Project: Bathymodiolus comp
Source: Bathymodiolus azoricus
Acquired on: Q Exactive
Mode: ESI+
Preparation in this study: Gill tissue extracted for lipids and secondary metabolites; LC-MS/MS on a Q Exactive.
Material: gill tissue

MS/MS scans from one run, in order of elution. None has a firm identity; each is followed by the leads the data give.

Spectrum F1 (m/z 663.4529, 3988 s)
57.071 4
383.139 4
439.203 27
495.266 100 C30H40O4P+ loss of C12H24
496.269 11
551.328 26 C34H48O4P+ loss of C8H16
Assignment: Likely Tris(2,4-di-tert-butylphenyl)phosphate, CC(C)(C)c1ccc(OP(=O)(Oc2ccc(C(C)(C)C)cc2C(C)(C)C)Oc2ccc(C(C)(C)C)cc2C(C)(C)C)c(C(C)(C)C)c1 (C42H63O4P, [M+H]+). Confidence 0.82.
Structure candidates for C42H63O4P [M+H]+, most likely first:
  Tris(2,4-di-tert-butylphenyl)phosphate, CC(C)(C)c1ccc(OP(=O)(Oc2ccc(C(C)(C)C)cc2C(C)(C)C)Oc2ccc(C(C)(C)C)cc2C(C)(C)C)c(C(C)(C)C)c1, p=0.82
  other, p=0.18

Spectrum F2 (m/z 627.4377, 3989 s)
57.034 10 C3H5O+
57.071 12 C4H9+
59.050 100 C3H7O+
80.948 12
87.044 31 C4H7O2+
89.060 24
90.977 31
101.060 13 C5H9O2+
139.015 9 C5H8KO2+
301.141 35 C13H26KO5+
Assignment: Tentative composition C37H64KO5+.

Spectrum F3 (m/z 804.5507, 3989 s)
59.050 7 C3H7O+
86.097 53 C5H12N+
95.086 9 C7H11+
146.982 100 C2H5NaO4P+
184.073 10
317.145 7
341.146 17
599.505 10 C39H67O4+
621.485 82
622.487 18
Assignment: A weak lead: PC 36:4, C44H80NO8P, [M+Na]+. Confidence 0.57.
